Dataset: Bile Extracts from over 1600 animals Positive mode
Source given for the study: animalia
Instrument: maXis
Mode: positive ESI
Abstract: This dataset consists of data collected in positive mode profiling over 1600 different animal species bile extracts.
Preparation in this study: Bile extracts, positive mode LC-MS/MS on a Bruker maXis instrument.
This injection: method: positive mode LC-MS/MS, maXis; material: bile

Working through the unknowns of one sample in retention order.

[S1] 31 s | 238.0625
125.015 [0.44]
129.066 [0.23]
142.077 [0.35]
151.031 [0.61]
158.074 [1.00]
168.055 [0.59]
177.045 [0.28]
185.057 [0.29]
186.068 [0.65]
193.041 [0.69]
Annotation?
Tentative composition C12H13ClNO2+. This spectrum alone may not be enough to confirm it.

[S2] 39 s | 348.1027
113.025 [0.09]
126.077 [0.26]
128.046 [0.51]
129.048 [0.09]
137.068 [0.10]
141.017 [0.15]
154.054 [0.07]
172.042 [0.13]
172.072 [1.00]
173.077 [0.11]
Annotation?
[M+H]+ of C12H17N3O9; probably Cc1ncc([N+](=O)[O-])n1CCOC1OC(C(=O)O)C(O)C(O)C1O or a near isomer.
Chance of each structure for C12H17N3O9 [M+H]+: Cc1ncc([N+](=O)[O-])n1CCOC1OC(C(=O)O)C(O)C(O)C1O, p=72%; other, p=28%
Peak formulas, by exact mass: 141.017 C6H5O4+; 172.072 C6H10N3O3+

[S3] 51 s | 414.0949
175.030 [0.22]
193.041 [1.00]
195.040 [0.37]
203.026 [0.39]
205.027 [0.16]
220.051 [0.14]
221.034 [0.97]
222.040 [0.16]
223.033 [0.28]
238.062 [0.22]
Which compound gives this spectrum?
Precursor loses C6H8O6 to 238.062. Tentative formulas, best first: C16H20N3O8S+ (score 0.46, explains 100%). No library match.

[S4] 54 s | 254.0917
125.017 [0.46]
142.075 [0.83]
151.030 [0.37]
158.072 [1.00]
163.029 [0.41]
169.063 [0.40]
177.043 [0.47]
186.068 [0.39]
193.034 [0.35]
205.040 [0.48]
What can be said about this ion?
Tentative composition C13H17ClNO2+. This scan alone may not settle the call. Much of the strong signal is not assigned to this ion.

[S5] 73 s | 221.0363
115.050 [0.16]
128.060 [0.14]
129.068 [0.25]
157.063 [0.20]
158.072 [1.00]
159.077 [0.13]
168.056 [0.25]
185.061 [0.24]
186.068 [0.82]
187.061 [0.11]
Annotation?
Likely formula C12H9ClO2 ([M+H]+, ion C12H10ClO2+).
Peak formulas, by exact mass: 157.063 C11H9O+

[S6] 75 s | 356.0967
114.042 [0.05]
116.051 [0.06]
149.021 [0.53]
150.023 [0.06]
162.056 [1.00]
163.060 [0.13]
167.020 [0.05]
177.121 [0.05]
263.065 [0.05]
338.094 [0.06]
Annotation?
Tentative composition C15H18NO9+.
Peak formulas, by exact mass: 162.056 C9H8NO2+

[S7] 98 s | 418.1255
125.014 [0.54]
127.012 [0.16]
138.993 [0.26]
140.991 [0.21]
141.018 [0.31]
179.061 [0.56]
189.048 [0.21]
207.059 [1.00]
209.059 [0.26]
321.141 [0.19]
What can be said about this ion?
Tentative formulas, best first: C16H24N3O8S+ (score 0.10, explains 96%). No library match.

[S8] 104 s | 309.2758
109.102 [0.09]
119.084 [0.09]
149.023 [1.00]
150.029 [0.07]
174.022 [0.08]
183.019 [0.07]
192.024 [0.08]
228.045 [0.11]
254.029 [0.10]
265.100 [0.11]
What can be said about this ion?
Small ions: 109.102 C8H13+. No formula scored well. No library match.

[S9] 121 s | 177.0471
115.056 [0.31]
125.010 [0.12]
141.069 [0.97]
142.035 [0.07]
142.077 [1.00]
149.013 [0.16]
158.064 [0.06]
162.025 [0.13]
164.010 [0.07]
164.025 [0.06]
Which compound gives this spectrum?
Tentative composition C11H10Cl+. Possibly formed in the source.
Peak formulas, by exact mass: 141.069 C11H9+

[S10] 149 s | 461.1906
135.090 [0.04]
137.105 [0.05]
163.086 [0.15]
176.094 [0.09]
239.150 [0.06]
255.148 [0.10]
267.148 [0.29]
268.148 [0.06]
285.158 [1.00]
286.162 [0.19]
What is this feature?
Precursor loses C6H8O6 to 285.158. No formula scored well. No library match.

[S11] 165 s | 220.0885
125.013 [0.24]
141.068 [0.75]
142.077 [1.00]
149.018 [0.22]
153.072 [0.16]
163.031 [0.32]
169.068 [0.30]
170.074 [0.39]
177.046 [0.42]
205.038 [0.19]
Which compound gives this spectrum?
[M+H-H2O]+ of C13H16ClNO; a weak lead is Ketamine, CNC1(c2ccccc2Cl)CCCCC1=O or something close to it. Another ion of the same compound would help confirm this.
Peak formulas, by exact mass: 141.068 C11H9+; 163.031 C10H8Cl+; 177.046 C11H10Cl+

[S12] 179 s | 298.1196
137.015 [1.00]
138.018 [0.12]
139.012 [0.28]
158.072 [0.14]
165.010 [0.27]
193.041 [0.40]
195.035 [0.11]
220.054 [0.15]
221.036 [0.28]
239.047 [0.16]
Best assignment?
Precursor loses C3H9N to 239.047. Tentative formulas, best first: C14H21NO4P+ (score 0.38, explains 68%). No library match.

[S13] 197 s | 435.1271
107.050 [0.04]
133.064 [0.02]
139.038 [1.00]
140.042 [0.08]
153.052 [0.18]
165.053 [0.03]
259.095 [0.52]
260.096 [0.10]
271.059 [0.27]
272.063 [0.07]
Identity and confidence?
Likely formula C21H22O10 ([M+H]+, ion C21H23O10+).
Peak formulas, by exact mass: 107.050 C7H7O+; 139.038 C7H7O3+; 259.095 C15H15O4+; 271.059 C15H11O5+

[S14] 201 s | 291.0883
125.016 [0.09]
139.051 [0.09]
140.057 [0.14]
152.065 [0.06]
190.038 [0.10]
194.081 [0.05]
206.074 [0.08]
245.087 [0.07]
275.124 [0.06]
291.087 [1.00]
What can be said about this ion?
Tentative formulas, best first: C13H15N4O2S+ (score 0.10, explains 66%). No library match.

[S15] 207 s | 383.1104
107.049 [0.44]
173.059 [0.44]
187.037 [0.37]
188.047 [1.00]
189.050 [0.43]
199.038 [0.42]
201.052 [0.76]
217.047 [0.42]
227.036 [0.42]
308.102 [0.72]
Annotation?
Likely formula C21H18O7 ([M+H]+, ion C21H19O7+).
Peak formulas, by exact mass: 107.049 C7H7O+; 173.059 C11H9O2+; 187.037 C11H7O3+; 199.038 C12H7O3+; 201.052 C12H9O3+

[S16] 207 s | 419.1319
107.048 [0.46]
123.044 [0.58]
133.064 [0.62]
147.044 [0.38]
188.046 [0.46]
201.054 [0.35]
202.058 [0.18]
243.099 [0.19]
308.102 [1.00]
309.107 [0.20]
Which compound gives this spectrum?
Likely formula C21H22O9 ([M+H]+, ion C21H23O9+).
Chance of each structure for C21H22O9 [M+H]+: Equol 7-O-glucuronide, O=C(O)C1OC(Oc2ccc3c(c2)OCC(c2ccc(O)cc2)C3)C(O)C(O)C1O, p=48%; Equol 4'-O-glucuronide, O=C(O)C1OC(Oc2ccc(C3COc4cc(O)ccc4C3)cc2)C(O)C(O)C1O, p=11%; other, p=41%
Peak formulas, by exact mass: 107.048 C7H7O+; 123.044 C7H7O2+; 133.064 C9H9O+; 147.044 C9H7O2+; 201.054 C12H9O3+

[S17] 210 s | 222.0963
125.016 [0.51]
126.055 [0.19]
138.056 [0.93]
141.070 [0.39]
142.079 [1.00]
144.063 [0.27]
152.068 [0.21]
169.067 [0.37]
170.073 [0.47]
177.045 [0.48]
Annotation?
The ion is C8H16NO6+. This scan alone may not settle the call. Much of the strong signal is not assigned to this ion.

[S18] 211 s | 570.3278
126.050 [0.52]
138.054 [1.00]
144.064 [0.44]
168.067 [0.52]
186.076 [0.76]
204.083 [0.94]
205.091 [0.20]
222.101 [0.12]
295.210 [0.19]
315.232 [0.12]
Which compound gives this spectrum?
No formula scored well. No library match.

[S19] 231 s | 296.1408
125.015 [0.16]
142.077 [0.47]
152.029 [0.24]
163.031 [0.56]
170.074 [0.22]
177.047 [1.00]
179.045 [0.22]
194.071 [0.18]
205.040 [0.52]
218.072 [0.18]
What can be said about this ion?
Tentative composition C16H23ClNO2+.
Peak formulas, by exact mass: 125.015 C7H6Cl+; 163.031 C10H8Cl+; 177.047 C11H10Cl+; 194.071 C11H13ClN+; 218.072 C13H13ClN+

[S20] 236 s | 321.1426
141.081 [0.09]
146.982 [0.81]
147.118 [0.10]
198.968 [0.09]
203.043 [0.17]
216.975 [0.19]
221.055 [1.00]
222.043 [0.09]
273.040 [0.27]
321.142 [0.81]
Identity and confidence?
[M+Na]+ of C12H27O6P, probably Bis(2-butoxyethyl) hydrogen phosphate, CCCCOCCOP(=O)(O)OCCOCCCC. Likely class: Organic phosphoric acids and derivatives.
Chance of each structure for C12H27O6P [M+Na]+: Bis(2-butoxyethyl) hydrogen phosphate, CCCCOCCOP(=O)(O)OCCOCCCC, p=80%; other, p=20%
Peak formulas, by exact mass: 146.982 C2H5NaO4P+; 147.118 C11H15+; 203.043 C6H13NaO4P+; 221.055 C6H15NaO5P+; 321.142 C12H27NaO6P+ (precursor)

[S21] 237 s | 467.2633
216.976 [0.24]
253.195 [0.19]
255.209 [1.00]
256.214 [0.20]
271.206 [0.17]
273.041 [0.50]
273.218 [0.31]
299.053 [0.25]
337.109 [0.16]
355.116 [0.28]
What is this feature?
[M+H]+ of C25H38O8; a weak lead is Androsterone glucuronide, CC12CCC3C(CCC4CC(OC5OC(C(=O)O)C(O)C(O)C5O)CCC43C)C1CCC2=O or something close to it.
Chance of each structure for C25H38O8 [M+H]+: Androsterone glucuronide, CC12CCC3C(CCC4CC(OC5OC(C(=O)O)C(O)C(O)C5O)CCC43C)C1CCC2=O, p=38%; CC12CCC3C(CCC4CC(OC(=O)C5OC(O)C(O)C(O)C5O)CCC43C)C1CCC2=O, p=4%; other, p=58%
Peak formulas, by exact mass: 253.195 C19H25+; 255.209 C19H27+; 271.206 C19H27O+; 273.218 C19H29O+

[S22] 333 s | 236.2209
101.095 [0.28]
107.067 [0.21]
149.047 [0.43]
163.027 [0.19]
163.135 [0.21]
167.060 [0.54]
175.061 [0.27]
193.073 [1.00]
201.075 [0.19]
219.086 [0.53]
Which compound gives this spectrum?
No formula scored well. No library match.

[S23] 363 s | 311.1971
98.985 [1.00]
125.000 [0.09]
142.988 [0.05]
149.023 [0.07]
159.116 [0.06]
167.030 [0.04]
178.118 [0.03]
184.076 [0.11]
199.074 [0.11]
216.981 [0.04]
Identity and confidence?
Tentative formulas, best first: C14H32O5P+ (score 0.27, explains 59%). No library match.

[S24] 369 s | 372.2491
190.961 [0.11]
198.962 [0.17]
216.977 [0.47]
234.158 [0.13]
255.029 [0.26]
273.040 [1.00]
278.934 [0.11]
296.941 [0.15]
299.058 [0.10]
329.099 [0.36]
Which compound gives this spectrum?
Tentative composition C16H39NO6P+. Another ion of the same compound would help confirm this. Much of the strong signal is not assigned to this ion.

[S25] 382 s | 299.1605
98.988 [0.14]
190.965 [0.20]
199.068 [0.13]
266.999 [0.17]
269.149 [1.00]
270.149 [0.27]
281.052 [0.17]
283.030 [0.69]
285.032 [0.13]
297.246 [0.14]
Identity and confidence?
Precursor loses CH2O to 269.149. No formula scored well. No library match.

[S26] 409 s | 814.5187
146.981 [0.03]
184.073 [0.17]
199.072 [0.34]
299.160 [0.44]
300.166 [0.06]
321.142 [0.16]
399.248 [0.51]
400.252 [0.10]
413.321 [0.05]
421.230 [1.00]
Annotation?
[2M+NH4]+ of C18H39O7P; a weak lead is Tri(butoxyethyl)phosphate, CCCCOCCOP(=O)(OCCOCCCC)OCCOCCCC or something close to it. Another ion of the same compound would help confirm this.
Peak formulas, by exact mass: 184.073 C5H15NO4P+; 199.072 C6H16O5P+; 299.160 C12H28O6P+; 399.248 C18H40O7P+; 413.321 C31H41+

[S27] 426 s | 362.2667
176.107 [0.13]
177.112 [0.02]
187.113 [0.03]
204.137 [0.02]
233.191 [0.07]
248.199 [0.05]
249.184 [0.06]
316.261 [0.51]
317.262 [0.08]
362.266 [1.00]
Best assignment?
Likely formula C22H35NO3 ([M+H]+, ion C22H36NO3+).
Peak formulas, by exact mass: 176.107 C11H14NO+; 204.137 C13H18NO+; 233.191 C16H25O+; 248.199 C16H26NO+; 249.184 C16H25O2+; 316.261 C21H34NO+; 362.266 C22H36NO3+ (precursor)

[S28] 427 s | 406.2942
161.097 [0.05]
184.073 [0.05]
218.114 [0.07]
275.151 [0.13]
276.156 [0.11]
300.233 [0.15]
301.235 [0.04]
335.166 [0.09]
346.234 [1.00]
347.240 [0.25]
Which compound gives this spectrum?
Tentative composition C24H40NO4+.
Peak formulas, by exact mass: 300.233 C20H30NO+; 346.234 C21H32NO3+

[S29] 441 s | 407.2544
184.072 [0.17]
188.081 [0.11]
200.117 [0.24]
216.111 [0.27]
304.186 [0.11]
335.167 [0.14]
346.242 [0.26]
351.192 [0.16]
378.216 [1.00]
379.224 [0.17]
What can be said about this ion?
Precursor loses C2H4 to 379.224, C4H8 to 351.192. No formula scored well. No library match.

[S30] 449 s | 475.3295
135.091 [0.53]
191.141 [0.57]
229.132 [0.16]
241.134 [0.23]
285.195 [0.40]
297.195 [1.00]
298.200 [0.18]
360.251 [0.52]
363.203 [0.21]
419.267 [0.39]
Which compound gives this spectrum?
Precursor loses C4H8 to 419.267. Small ions: 135.091 C8H11N2+. No formula scored well. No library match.
